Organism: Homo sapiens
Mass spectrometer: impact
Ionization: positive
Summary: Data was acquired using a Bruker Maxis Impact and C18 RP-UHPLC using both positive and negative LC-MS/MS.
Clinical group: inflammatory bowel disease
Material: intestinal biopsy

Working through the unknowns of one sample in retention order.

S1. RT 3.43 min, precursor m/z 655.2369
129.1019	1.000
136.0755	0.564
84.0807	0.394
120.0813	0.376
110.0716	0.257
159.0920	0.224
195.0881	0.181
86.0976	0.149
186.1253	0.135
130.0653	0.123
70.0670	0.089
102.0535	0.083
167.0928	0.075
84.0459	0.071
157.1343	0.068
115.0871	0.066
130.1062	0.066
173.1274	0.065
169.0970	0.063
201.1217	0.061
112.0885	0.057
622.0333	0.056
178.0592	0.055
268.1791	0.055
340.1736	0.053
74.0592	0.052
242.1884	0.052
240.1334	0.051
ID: Fragments with one fitting formula: 157.1343 C8H17N2O+, 130.0653 C9H8N+, 115.0871 C5H11N2O+, 110.0716 C5H8N3+, 84.0807 C5H10N+. Often a marker: 110.0716 (histidine immonium), 84.0807 (lysine or pipecolate immonium); isomers are possible.

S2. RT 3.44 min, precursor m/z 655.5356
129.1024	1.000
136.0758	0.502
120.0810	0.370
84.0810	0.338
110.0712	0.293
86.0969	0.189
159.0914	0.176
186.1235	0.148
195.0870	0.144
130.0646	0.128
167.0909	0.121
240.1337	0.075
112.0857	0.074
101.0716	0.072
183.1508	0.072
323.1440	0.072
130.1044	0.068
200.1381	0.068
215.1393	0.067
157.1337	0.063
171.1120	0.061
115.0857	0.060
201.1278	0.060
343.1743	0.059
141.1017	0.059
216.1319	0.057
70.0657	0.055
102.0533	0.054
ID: Fragments with one fitting formula: 110.0712 C5H8N3+, 101.0716 C4H9N2O+, 86.0969 C5H12N+, 84.0810 C5H10N+, 70.0657 C4H8N+. Often a marker: 110.0712 (histidine immonium), 86.0969 (leucine or isoleucine immonium), 84.0810 (lysine or pipecolate immonium); isomers are possible.

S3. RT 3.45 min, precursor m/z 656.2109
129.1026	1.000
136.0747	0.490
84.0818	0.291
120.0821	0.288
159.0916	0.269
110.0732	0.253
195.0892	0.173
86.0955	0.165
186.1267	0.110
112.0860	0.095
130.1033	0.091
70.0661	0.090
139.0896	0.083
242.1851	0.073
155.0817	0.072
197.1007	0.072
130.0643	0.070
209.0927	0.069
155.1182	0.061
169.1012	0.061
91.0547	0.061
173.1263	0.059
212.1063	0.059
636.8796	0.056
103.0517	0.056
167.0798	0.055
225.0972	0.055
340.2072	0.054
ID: Fragments with one fitting formula: 169.1012 C13H13+, 91.0547 C7H7+, 84.0818 C5H10N+, 70.0661 C4H8N+. Often a marker: 84.0818 (lysine or pipecolate immonium); isomers are possible.

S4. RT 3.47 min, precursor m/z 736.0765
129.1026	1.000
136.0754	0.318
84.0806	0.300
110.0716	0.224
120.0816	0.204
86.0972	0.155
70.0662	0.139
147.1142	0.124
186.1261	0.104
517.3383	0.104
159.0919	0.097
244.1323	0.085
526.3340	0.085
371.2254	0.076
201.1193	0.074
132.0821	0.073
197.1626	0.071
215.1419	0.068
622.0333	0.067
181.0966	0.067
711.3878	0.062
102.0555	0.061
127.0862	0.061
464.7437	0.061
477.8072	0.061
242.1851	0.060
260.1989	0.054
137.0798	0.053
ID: Fragments with one fitting formula: 110.0716 C5H8N3+, 102.0555 C4H8NO2+, 86.0972 C5H12N+, 84.0806 C5H10N+, 70.0662 C4H8N+. Often a marker: 110.0716 (histidine immonium), 86.0972 (leucine or isoleucine immonium), 84.0806 (lysine or pipecolate immonium); isomers are possible.

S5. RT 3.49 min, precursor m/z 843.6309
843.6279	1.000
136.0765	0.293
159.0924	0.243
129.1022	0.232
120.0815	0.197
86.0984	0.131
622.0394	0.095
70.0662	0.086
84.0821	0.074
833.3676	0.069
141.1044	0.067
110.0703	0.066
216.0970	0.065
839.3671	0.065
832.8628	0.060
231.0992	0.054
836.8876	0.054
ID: Unassigned.

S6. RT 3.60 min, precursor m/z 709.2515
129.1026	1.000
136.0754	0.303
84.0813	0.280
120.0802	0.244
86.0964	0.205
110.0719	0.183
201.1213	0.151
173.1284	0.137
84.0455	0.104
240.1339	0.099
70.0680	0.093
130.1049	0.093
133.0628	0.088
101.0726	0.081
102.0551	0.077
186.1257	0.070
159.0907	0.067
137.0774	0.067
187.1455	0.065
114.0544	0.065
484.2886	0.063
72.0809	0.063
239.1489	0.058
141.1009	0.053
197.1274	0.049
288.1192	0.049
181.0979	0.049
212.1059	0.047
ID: Fragments with one fitting formula: 102.0551 C4H8NO2+, 86.0964 C5H12N+, 84.0813 C5H10N+, 84.0455 C4H6NO+, 72.0809 C4H10N+. Often a marker: 86.0964 (leucine or isoleucine immonium), 84.0813 (lysine or pipecolate immonium); isomers are possible.

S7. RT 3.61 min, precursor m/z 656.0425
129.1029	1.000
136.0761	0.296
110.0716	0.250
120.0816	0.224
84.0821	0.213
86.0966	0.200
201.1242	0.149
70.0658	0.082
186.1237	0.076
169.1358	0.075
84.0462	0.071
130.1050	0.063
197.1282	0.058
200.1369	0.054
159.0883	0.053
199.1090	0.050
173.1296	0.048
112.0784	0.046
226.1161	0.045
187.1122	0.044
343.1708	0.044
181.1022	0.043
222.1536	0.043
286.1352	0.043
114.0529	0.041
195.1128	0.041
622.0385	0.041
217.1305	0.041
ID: Fragments with one fitting formula: 110.0716 C5H8N3+, 86.0966 C5H12N+, 70.0658 C4H8N+. Often a marker: 110.0716 (histidine immonium), 86.0966 (leucine or isoleucine immonium); isomers are possible.

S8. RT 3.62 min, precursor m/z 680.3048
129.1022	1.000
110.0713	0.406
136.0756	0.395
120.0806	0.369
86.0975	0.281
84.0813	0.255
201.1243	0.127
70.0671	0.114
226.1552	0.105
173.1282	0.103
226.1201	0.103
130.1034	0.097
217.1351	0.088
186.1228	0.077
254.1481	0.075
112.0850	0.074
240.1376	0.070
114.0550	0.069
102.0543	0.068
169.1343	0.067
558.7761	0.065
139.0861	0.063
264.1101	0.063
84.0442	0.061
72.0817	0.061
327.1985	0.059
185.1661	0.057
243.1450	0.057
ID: Fragments with one fitting formula: 169.1343 C9H17N2O+, 114.0550 C5H8NO2+, 110.0713 C5H8N3+, 86.0975 C5H12N+, 84.0813 C5H10N+, 84.0442 C4H6NO+, 72.0817 C4H10N+. Often a marker: 110.0713 (histidine immonium), 86.0975 (leucine or isoleucine immonium), 84.0813 (lysine or pipecolate immonium); isomers are possible.

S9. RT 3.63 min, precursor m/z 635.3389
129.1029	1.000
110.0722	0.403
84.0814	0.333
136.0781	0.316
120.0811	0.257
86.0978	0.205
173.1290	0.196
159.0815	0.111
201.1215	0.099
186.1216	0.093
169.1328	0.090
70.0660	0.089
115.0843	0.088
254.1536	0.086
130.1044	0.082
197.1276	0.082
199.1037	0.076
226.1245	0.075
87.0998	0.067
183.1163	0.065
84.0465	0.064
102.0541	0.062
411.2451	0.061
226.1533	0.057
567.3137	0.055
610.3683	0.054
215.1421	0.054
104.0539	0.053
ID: Fragments with one fitting formula: 84.0814 C5H10N+, 70.0660 C4H8N+. Often a marker: 84.0814 (lysine or pipecolate immonium); isomers are possible.

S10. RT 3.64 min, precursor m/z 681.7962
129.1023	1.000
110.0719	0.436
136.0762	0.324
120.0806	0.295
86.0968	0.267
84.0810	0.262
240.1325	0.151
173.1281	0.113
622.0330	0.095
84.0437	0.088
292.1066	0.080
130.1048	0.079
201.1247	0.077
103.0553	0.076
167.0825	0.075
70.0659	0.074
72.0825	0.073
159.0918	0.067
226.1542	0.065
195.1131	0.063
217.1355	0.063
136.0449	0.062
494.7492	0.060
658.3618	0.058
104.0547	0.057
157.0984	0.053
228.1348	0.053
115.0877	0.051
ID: Fragments with one fitting formula: 167.0825 C8H11N2O2+, 115.0877 C5H11N2O+, 110.0719 C5H8N3+, 103.0553 C8H7+, 86.0968 C5H12N+, 84.0810 C5H10N+, 70.0659 C4H8N+. Often a marker: 110.0719 (histidine immonium), 86.0968 (leucine or isoleucine immonium), 84.0810 (lysine or pipecolate immonium); isomers are possible.

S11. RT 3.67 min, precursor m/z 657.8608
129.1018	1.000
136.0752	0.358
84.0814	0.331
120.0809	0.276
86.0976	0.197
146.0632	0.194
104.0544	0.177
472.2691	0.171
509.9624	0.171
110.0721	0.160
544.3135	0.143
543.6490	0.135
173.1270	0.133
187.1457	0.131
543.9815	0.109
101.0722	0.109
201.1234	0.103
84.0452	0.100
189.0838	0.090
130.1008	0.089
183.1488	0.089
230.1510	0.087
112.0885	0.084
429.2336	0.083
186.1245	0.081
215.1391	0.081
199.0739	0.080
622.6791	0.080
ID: Fragments with one fitting formula: 84.0814 C5H10N+, 84.0452 C4H6NO+. Often a marker: 84.0814 (lysine or pipecolate immonium); isomers are possible.

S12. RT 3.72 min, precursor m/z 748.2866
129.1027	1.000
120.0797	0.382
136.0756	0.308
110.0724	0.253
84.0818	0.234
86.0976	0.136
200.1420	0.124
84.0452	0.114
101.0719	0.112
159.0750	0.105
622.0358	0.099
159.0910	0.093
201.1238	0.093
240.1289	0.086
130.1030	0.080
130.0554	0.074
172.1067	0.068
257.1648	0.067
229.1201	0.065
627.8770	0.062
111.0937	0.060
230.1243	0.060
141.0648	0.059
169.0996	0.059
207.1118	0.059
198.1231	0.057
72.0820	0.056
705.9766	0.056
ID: Fragments with one fitting formula: 101.0719 C4H9N2O+, 84.0818 C5H10N+, 84.0452 C4H6NO+. Often a marker: 84.0818 (lysine or pipecolate immonium); isomers are possible.

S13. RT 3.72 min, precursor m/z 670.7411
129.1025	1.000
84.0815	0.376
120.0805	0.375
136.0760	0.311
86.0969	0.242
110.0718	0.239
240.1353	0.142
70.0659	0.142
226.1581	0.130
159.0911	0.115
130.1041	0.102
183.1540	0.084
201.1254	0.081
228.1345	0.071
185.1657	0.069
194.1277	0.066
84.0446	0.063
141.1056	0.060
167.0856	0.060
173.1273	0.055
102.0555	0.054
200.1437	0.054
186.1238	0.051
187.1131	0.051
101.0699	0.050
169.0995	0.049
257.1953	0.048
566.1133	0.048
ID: Fragments with one fitting formula: 110.0718 C5H8N3+, 102.0555 C4H8NO2+, 86.0969 C5H12N+, 84.0815 C5H10N+, 84.0446 C4H6NO+, 70.0659 C4H8N+. Often a marker: 110.0718 (histidine immonium), 86.0969 (leucine or isoleucine immonium), 84.0815 (lysine or pipecolate immonium); isomers are possible.

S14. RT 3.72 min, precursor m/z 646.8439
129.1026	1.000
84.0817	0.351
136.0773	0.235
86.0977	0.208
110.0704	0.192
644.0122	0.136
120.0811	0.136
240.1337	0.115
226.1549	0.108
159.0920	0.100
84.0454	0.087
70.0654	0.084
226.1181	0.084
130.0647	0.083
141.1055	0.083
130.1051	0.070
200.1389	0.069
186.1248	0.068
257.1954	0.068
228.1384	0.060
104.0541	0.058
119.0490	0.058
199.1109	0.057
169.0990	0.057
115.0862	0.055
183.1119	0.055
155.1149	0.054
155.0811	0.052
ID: Fragments with one fitting formula: 84.0817 C5H10N+, 84.0454 C4H6NO+, 70.0654 C4H8N+. Often a marker: 84.0817 (lysine or pipecolate immonium); isomers are possible.

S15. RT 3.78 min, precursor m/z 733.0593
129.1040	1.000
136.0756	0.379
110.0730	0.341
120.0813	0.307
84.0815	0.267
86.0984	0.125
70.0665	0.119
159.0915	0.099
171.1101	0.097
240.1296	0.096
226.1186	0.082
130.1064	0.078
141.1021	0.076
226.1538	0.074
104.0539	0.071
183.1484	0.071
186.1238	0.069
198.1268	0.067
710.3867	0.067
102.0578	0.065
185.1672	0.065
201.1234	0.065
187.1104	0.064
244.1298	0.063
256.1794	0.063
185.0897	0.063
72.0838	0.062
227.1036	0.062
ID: Fragments with one fitting formula: 84.0815 C5H10N+. Often a marker: 84.0815 (lysine or pipecolate immonium); isomers are possible.
